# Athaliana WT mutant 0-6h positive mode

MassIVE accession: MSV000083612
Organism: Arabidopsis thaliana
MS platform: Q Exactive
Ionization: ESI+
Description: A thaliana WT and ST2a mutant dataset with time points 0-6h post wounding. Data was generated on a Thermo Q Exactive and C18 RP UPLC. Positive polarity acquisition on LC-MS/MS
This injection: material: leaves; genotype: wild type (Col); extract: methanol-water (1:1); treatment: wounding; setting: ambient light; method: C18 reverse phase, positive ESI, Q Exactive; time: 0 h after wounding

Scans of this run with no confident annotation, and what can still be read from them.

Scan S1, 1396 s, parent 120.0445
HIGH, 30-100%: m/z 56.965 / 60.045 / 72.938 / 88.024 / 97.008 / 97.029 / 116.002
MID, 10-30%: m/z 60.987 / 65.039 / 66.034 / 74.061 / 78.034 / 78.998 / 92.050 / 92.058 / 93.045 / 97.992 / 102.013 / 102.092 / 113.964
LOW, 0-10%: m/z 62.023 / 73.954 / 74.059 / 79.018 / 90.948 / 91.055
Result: Tentative composition C7H6NO+. This spectrum alone may not be enough to confirm it. Some main peaks are unassigned, so the spectrum may be mixed.

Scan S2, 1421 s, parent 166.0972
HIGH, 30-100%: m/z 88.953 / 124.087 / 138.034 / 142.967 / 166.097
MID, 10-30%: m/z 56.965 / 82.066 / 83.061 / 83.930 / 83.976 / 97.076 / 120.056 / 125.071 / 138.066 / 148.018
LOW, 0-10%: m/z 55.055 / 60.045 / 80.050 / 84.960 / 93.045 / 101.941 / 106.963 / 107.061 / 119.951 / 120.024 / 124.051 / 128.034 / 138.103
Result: Tentative composition C8H12N3O+.

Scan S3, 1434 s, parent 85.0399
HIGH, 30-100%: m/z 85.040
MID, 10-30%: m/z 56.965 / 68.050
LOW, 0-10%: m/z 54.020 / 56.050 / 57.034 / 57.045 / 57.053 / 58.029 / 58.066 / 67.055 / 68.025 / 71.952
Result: Precursor loses HCN to 58.029, CO to 57.045. Small ions: 58.029 C2H4NO+, 57.045 C2H5N2+, 57.034 C3H5O+.

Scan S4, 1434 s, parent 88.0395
HIGH, 30-100%: m/z 60.045 [C2H6NO+ (loss of CO)] / 70.066
MID, 10-30%: m/z 71.013 [C3H3O2+ (loss of NH3)] / 88.040 [precursor]
LOW, 0-10%: m/z 53.039 / 56.965 / 71.050
Result: Ion C3H6NO2+, likely [M+H]+ of C3H5NO2; structure open.
Chance of each structure for C3H5NO2 [M+H]+: Dehydroalanine, C=C(N)C(=O)O 14% | 2-Oxazolidinone, O=C1NCCO1 14% | Pyruvamide, CC(=O)C(N)=O 12% | 2-iminiopropanoate, CC(=N)C(=O)O 6% | 3-hydroxy-3-methylaziridin-2-one, CC1(O)NC1=O 3% | something else 51%

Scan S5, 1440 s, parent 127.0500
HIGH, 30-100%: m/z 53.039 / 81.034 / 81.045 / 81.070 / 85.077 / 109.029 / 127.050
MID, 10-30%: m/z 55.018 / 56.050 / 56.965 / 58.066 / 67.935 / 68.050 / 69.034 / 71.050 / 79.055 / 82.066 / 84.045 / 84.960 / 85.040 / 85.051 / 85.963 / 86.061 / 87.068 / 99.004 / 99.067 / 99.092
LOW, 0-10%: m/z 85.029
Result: Ion C5H7N2O2+, likely [M+H]+ of C5H6N2O2; structure open.

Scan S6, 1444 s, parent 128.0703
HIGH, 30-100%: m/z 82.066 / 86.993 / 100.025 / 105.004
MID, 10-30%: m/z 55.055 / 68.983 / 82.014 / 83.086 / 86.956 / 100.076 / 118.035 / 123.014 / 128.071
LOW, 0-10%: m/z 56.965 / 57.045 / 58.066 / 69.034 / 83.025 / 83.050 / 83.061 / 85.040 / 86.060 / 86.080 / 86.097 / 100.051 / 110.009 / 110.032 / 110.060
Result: Tentative composition C6H10NO2+. Some main peaks are unassigned, so the spectrum may be mixed.

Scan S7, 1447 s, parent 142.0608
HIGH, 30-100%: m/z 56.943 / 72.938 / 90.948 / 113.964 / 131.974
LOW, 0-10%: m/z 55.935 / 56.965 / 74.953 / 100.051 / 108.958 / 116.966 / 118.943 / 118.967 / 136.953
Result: Reads as inorganic or metal-containing ion.

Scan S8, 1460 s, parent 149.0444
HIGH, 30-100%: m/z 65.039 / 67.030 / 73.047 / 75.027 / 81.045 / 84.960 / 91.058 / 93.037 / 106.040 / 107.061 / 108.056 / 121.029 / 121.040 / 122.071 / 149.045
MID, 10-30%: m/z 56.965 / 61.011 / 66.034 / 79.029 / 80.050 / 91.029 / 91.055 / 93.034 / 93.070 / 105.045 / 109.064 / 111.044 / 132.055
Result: Possibly a dimer of the ion at 75.027. Precursor loses HNCO to 106.040. Small ions: 111.044 C6H7O2+, 106.040 C5H4N3+, 105.045 C6H5N2+, 91.029 C5H3N2+, 81.045 C4H5N2+, 80.050 C5H6N+, 79.029 C4H3N2+, 67.030 C3H3N2+, 66.034 C4H4N+, 65.039 C5H5+.

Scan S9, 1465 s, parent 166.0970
HIGH, 30-100%: m/z 88.953 / 124.087 [C6H10N3+ (loss of C2H2O)] / 142.967 / 166.097 [precursor]
MID, 10-30%: m/z 82.066 [C5H8N+ (loss of C3H4N2O)] / 83.061 [C4H7N2+ (loss of C4H5NO)] / 83.930 / 93.045 [C5H5N2+ (loss of C3H7NO)] / 97.076 [C5H9N2+ (loss of C3H3NO)] / 120.055 [C6H6N3+ (loss of C2H6O)] / 124.051 [C5H6N3O+ (loss of C3H6)] / 138.034 / 148.018
LOW, 0-10%: m/z 56.050 [C3H6N+] / 56.965 / 60.045 [C2H6NO+] / 60.958 / 67.055 [C5H7+ (loss of C3H5N3O)] / 80.050 [C5H6N+ (loss of C3H6N2O)] / 83.976 / 84.960 / 106.963 / 119.951 / 120.081 / 125.071 [C6H9N2O+ (loss of C2H3N)] / 128.034 / 138.066 [C6H8N3O+ (loss of C2H4)] / 138.102 [C7H12N3+ (loss of CO)]
Result: Ion C8H12N3O+, likely [M+H]+ of C8H11N3O; structure open.

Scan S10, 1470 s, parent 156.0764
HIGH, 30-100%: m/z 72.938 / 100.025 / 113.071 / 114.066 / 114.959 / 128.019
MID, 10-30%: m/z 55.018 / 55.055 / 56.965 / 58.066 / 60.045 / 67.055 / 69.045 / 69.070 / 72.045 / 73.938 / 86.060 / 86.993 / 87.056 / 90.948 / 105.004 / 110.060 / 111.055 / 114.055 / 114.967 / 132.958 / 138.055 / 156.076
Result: Ion C6H10N3O2+, likely [M+H]+ of C6H9N3O2; structure open.

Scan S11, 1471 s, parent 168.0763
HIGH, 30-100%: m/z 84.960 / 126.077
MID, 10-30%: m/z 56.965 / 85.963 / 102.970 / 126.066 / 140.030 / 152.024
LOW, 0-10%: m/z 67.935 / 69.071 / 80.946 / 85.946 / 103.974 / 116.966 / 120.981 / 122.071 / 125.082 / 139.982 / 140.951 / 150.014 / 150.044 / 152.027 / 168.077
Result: Tentative composition C7H10N3O2+. This spectrum alone may not be enough to confirm it. Some main peaks are unassigned, so the spectrum may be mixed.

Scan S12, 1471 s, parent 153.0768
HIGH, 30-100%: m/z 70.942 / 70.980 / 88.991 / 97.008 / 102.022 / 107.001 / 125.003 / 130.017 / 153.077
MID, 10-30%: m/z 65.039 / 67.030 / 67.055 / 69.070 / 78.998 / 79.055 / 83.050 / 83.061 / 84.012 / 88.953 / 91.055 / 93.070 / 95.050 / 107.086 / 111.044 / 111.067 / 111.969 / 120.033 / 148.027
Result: Tentative composition C6H9N4O+. This ion alone may not settle the call. Some main peaks are unassigned, so the spectrum may be mixed.

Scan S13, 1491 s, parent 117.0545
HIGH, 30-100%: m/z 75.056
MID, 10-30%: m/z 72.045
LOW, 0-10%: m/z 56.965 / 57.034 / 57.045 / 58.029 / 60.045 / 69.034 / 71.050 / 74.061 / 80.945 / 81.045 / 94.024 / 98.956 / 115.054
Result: Tentative composition C5H9O3+. Some main peaks are unassigned, so the spectrum may be mixed.

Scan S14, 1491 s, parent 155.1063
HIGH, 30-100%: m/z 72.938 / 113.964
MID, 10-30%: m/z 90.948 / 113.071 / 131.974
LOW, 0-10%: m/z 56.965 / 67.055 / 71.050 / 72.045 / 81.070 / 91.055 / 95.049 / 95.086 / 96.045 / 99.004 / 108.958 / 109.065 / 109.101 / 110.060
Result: Ion C9H15O2+, likely [M+H]+ of C9H14O2; structure open. Some main peaks are unassigned, so the spectrum may be mixed.

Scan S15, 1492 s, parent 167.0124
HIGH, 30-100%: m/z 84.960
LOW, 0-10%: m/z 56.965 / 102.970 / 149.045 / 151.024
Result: Reads as inorganic or metal-containing ion.
